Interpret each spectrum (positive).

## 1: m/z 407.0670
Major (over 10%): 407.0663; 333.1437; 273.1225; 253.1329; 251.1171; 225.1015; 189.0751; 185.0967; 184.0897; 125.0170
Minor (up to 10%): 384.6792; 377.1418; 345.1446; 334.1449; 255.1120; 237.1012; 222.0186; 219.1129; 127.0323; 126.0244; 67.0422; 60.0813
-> By mass alone: 60.0813 C3H10N+. Retention 338 s.

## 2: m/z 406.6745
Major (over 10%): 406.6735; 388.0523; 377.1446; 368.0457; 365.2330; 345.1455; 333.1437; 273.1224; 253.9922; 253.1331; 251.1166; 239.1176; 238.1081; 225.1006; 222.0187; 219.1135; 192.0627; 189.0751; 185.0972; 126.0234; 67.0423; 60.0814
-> By mass alone: 60.0814 C3H10N+. Retention 338 s.

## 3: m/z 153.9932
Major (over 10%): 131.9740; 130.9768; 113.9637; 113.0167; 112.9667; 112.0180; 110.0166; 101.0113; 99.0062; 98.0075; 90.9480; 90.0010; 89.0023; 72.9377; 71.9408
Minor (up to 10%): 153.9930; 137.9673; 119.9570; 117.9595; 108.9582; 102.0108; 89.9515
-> Reads as inorganic or metal-containing ion. Estimated probability 0.80. Retention 626 s.

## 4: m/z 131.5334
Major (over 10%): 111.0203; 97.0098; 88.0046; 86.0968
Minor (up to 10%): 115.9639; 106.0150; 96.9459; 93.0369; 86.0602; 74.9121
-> No confident match or formula. Retention 761 s.

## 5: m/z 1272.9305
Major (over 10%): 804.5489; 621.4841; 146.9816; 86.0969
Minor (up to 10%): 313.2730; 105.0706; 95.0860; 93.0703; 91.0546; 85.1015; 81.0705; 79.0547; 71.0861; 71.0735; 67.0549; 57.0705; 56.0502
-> By mass alone: 91.0546 C7H7+, 86.0969 C5H12N+. Retention 870 s.

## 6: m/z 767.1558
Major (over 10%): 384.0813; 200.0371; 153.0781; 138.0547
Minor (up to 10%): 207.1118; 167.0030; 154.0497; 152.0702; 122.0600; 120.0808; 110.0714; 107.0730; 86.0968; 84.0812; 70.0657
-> Likely Pantoprazole, COc1ccnc(CS(=O)c2nc3cc(OC(F)F)ccc3[nH]2)c1OC (C16H15F2N3O4S, [2M+H]+). This ion alone may not settle the call. Estimated probability 0.77. Retention 337 s.
Peaks:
m/z 152.0702 C8H10NO2+
m/z 138.0547 C7H8NO2+
m/z 122.0600 C7H8NO+
m/z 120.0808 C8H10N+
m/z 70.0657 C4H8N+

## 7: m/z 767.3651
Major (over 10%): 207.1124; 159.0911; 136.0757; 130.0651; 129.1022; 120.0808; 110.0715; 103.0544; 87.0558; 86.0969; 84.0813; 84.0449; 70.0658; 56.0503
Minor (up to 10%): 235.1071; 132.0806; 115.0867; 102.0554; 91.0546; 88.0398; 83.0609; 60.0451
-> By mass alone: 136.0757 C8H10NO+, 132.0806 C9H10N+, 130.0651 C9H8N+, 129.1022 C6H13N2O+, 120.0808 C8H10N+, 115.0867 C5H11N2O+, 110.0715 C5H8N3+, 103.0544 C8H7+, 102.0554 C4H8NO2+, 91.0546 C7H7+, 88.0398 C3H6NO2+, 87.0558 C3H7N2O+, 86.0969 C5H12N+, 84.0813 C5H10N+, 84.0449 C4H6NO+, 83.0609 C4H7N2+, 70.0658 C4H8N+. Retention 332 s.

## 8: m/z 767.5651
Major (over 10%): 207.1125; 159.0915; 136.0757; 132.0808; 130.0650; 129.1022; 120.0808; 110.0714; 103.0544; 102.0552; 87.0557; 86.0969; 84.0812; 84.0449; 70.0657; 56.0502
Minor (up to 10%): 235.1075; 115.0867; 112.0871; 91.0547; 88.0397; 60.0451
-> By mass alone: 159.0915 C10H11N2+, 136.0757 C8H10NO+, 132.0808 C9H10N+, 130.0650 C9H8N+, 129.1022 C6H13N2O+, 120.0808 C8H10N+, 115.0867 C5H11N2O+, 112.0871 C5H10N3+, 110.0714 C5H8N3+, 103.0544 C8H7+, 102.0552 C4H8NO2+, 91.0547 C7H7+, 88.0397 C3H6NO2+, 87.0557 C3H7N2O+, 86.0969 C5H12N+, 84.0812 C5H10N+, 84.0449 C4H6NO+, 70.0657 C4H8N+. Retention 333 s.

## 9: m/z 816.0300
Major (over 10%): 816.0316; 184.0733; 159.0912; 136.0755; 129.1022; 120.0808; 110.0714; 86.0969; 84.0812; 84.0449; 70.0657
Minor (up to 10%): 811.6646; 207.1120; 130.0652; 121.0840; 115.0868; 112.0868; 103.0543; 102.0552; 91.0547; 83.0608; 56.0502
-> By mass alone: 136.0755 C8H10NO+, 130.0652 C9H8N+, 129.1022 C6H13N2O+, 120.0808 C8H10N+, 115.0868 C5H11N2O+, 112.0868 C5H10N3+, 110.0714 C5H8N3+, 103.0543 C8H7+, 102.0552 C4H8NO2+, 91.0547 C7H7+, 86.0969 C5H12N+, 84.0812 C5H10N+, 84.0449 C4H6NO+, 83.0608 C4H7N2+, 70.0657 C4H8N+. Retention 328 s.

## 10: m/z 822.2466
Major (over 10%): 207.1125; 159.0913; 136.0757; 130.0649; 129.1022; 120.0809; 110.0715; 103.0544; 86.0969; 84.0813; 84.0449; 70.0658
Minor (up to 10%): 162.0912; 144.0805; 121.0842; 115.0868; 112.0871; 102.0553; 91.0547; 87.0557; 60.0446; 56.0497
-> By mass alone: 162.0912 C10H12NO+, 144.0805 C10H10N+, 136.0757 C8H10NO+, 130.0649 C9H8N+, 129.1022 C6H13N2O+, 120.0809 C8H10N+, 115.0868 C5H11N2O+, 112.0871 C5H10N3+, 110.0715 C5H8N3+, 103.0544 C8H7+, 102.0553 C4H8NO2+, 91.0547 C7H7+, 87.0557 C3H7N2O+, 86.0969 C5H12N+, 84.0813 C5H10N+, 84.0449 C4H6NO+, 70.0658 C4H8N+, 60.0446 C2H6NO+, 56.0497 C3H6N+. Retention 332 s.

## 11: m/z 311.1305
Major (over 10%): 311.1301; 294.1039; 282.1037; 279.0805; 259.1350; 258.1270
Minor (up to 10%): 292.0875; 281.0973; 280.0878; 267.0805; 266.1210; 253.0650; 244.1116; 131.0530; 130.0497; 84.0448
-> Likely Desloratadine, Clc1ccc2c(c1)CCc1cccnc1C2=C1CCNCC1 (C19H19ClN2, [M+H]+). Retention 311 s.

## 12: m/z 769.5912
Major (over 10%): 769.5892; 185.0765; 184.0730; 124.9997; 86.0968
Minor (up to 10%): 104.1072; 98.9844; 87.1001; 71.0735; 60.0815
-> Likely the lipid PC O-36:4 (C44H82NO7P, [M+H]+). What was isolated is the M+1 isotope of that ion. Estimated probability 0.84. Retention 784 s.

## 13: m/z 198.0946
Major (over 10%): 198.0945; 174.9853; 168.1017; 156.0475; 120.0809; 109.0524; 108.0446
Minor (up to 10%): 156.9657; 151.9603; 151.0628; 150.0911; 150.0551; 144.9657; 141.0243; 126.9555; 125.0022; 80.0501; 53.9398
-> Losses from the precursor: C3H6 to 156.0475. By mass alone: 120.0809 C8H10N+, 108.0446 C6H6NO+. Retention 306 s.

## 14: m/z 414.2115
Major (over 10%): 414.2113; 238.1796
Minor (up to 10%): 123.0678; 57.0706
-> Best ion formula, uncertain: C20H32NO8+. Retention 403 s.

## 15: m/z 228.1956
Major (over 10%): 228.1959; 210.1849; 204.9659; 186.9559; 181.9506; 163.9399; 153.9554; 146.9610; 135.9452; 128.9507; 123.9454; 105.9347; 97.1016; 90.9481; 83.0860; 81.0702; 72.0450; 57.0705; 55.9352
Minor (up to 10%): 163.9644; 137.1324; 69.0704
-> Composition C13H26NO2+; not identified further. Some main peaks are unassigned, so the spectrum may be mixed. Retention 346 s.

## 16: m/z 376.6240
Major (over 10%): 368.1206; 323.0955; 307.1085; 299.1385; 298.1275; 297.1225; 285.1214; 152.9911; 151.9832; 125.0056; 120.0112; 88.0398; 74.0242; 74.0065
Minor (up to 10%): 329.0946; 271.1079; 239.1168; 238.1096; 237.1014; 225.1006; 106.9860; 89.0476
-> By mass alone: 88.0398 C3H6NO2+, 74.0242 C2H4NO2+. Retention 495 s.

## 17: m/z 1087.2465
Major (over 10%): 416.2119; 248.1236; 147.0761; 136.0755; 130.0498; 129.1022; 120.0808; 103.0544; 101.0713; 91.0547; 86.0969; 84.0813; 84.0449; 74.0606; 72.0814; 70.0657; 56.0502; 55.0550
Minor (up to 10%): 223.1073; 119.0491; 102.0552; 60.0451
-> By mass alone: 136.0755 C8H10NO+, 130.0498 C5H8NO3+, 129.1022 C6H13N2O+, 120.0808 C8H10N+, 103.0544 C8H7+, 102.0552 C4H8NO2+, 101.0713 C4H9N2O+, 91.0547 C7H7+, 86.0969 C5H12N+, 84.0813 C5H10N+, 84.0449 C4H6NO+, 74.0606 C3H8NO+, 72.0814 C4H10N+, 70.0657 C4H8N+. Retention 483 s.

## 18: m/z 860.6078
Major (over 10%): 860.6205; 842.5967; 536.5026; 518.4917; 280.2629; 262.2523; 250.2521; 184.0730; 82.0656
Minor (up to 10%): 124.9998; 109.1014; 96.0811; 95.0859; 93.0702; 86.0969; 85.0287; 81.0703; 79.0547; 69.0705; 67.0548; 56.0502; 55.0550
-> Composition C46H86NO13+; not identified further. Retention 812 s.

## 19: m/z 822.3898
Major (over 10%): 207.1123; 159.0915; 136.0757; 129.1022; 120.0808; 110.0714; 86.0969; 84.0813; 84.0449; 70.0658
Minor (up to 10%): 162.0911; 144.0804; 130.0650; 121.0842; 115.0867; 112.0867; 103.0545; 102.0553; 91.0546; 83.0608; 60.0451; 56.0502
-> By mass alone: 162.0911 C10H12NO+, 159.0915 C10H11N2+, 136.0757 C8H10NO+, 130.0650 C9H8N+, 129.1022 C6H13N2O+, 120.0808 C8H10N+, 115.0867 C5H11N2O+, 112.0867 C5H10N3+, 110.0714 C5H8N3+, 103.0545 C8H7+, 102.0553 C4H8NO2+, 91.0546 C7H7+, 86.0969 C5H12N+, 84.0813 C5H10N+, 84.0449 C4H6NO+, 83.0608 C4H7N2+, 70.0658 C4H8N+. Retention 333 s.

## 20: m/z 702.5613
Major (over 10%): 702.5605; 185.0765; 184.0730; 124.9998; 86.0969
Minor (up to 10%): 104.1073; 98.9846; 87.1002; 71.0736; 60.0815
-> Likely the lipid SM 34:2;O2 (C39H77N2O6P, [M+H]+). What was isolated is the M+1 isotope of that ion. Estimated probability 0.90. Retention 573 s.

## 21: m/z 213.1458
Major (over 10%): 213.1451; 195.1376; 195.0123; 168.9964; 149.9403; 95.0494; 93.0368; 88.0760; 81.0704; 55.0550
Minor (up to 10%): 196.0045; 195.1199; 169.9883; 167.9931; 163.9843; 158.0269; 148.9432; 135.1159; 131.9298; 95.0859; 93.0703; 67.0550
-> Unassigned. Retention 407 s.

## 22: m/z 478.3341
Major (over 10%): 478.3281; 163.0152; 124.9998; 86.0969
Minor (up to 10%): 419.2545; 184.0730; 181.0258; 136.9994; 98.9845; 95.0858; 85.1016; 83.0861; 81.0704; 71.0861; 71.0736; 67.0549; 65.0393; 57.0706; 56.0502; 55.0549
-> By mass alone: 95.0858 C7H11+, 86.0969 C5H12N+, 71.0861 C5H11+. Retention 652 s.

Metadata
Sample origin: Homo sapiens
Study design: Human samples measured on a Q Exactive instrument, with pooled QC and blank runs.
Method: Q Exactive
Title: data grenoble-08-06-2020-blabla
MassIVE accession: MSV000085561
